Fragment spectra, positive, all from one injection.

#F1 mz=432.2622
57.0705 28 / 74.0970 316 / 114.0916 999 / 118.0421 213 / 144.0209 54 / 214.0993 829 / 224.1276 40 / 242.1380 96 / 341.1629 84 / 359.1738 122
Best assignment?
Fragments with one fitting formula: 114.0916 C6H12NO+, 74.0970 C4H12N+. Formula: undetermined. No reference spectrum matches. Observed at 6.2 min.

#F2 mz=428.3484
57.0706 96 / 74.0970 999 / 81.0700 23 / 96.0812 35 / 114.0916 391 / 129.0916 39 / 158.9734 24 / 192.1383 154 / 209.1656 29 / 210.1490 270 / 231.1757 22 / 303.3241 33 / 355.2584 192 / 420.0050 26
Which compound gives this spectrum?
Fragments with one fitting formula: 114.0916 C6H12NO+, 74.0970 C4H12N+. Candidate ion formulas, none certain: C23H46N3O4+ (74% of fragment height). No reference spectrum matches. Observed at 6.2 min.

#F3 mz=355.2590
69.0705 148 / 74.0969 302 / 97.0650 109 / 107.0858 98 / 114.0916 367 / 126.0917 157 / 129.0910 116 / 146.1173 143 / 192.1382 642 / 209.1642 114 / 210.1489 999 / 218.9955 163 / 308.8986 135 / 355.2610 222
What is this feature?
Best ion formula, uncertain: C19H35N2O4+. Estimated probability 0.58. Observed at 6.2 min.
Structure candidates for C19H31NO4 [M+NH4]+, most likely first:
CCOC(=O)C=CC1CCC2(CCN(C(=O)OC(C)(C)C)CC2)C1: 0.13
CCOC(=O)C=CCC1CC2(CCN(C(=O)OC(C)(C)C)CC2)C1: 0.03
none of these: 0.84
Peak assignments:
69.0705: C5H9+
74.0969: C4H12N+
97.0650: C6H9O+
107.0858: C8H11+
114.0916: C6H12NO+
126.0917: C7H12NO+
129.0910: C7H13O2+
146.1173: C7H16NO2+
192.1382: C12H18NO+
210.1489: C12H20NO2+
355.2610: C19H35N2O4+ precursor

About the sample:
Source given for the study: environmental samples
Acquired on: Q Exactive
Sample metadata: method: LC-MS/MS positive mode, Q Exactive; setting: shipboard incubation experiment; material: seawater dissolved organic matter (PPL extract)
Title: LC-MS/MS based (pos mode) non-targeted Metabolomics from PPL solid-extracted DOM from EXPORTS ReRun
Tags: dom, EXPORTS, Marine Metabolomics
MassIVE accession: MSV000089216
